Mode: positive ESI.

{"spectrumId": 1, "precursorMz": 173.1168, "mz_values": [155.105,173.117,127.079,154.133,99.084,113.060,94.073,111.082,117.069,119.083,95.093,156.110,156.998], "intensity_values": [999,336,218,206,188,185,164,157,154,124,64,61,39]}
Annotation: Ion C9H17O3+, likely [M+H]+ of C9H16O3; structure open. tR 3.8 min.

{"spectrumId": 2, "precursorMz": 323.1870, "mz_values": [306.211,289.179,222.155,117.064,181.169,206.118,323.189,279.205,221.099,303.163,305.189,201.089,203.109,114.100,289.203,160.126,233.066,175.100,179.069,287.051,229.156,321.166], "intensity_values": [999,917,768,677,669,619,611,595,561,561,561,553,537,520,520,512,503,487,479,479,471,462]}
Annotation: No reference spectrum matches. No formula scored well. tR 3.8 min.

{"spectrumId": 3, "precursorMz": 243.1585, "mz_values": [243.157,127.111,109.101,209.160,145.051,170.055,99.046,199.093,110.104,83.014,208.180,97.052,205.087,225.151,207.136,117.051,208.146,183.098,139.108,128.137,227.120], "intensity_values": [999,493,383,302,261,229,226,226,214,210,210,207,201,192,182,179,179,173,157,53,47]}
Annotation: Main product ions: 207.136 C13H19O2+, 127.111 C8H15O+, 109.101 C8H13+, 83.014 C4H3O2+. Ion C13H23O4+, likely [M+H]+ of C13H22O4; structure open. tR 3.8 min.

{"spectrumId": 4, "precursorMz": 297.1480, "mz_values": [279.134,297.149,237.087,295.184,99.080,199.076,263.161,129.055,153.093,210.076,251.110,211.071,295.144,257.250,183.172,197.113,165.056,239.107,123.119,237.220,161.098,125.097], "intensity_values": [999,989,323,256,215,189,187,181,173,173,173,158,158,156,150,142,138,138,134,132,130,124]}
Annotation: Assigned ions: 239.107 C16H15O2+, 199.076 C13H11O2+, 165.056 C9H9O3+, 129.055 C6H9O3+, 125.097 C8H13O+, 99.080 C6H11O+. Tentative composition C19H21O3+. tR 3.8 min.

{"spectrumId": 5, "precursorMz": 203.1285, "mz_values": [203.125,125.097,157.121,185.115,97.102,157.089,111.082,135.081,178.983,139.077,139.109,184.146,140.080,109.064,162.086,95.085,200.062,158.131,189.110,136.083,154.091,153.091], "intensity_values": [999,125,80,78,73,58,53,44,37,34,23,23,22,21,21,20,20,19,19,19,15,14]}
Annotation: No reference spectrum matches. No formula scored well. Low-mass fragments fit 125.097 C8H13O+, 97.102 C7H13+, 95.085 C7H11+. tR 3.9 min.

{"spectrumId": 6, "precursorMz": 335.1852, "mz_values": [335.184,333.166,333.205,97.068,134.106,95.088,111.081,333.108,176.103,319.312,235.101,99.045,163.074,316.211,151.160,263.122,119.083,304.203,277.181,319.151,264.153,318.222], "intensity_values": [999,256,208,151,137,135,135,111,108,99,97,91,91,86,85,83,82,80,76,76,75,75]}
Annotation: Tentative composition C17H28NaO5+. This scan alone may not settle the call. tR 3.9 min.

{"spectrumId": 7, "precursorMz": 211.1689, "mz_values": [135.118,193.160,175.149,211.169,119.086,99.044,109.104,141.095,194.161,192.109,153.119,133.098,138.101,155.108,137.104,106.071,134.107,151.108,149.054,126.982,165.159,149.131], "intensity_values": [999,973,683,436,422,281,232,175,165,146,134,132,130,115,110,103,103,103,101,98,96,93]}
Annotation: Main product ions: 175.149 C13H19+, 155.108 C9H15O2+, 149.131 C11H17+, 99.044 C5H7O2+. Ion C13H23O2+, likely [M+H]+ of C13H22O2; structure open. tR 3.9 min.

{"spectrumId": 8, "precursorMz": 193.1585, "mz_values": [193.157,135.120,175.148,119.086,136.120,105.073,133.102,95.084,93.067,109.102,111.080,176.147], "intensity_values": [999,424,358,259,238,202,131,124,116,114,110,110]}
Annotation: Peaks explained: 175.148 C13H19+, 119.086 C9H11+. The ion is C13H21O+. tR 3.9 min.
Structure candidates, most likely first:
Ionone, CC(=O)C=CC1C(C)=CCCC1(C)C as [M+H]+ 0.15
4-(6,6-dimethyl-2-bicyclo[3.1.1]hept-2-enyl)butan-2-one, CC(=O)CCC1=CCC2CC1C2(C)C as [M+H]+ 0.03
C=C1CCC(O)C(C)(C)C1CCC(C)=O as [M+H-H2O]+ 0.03
not listed 0.79

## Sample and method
Sample origin: Homo sapiens
Mass spectrometer: maXis
Preparation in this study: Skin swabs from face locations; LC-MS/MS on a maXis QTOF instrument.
Sample: material: facial skin swab; time: day 1, 24 hours after first use; treatment: Colgate facial cleanser
Dataset: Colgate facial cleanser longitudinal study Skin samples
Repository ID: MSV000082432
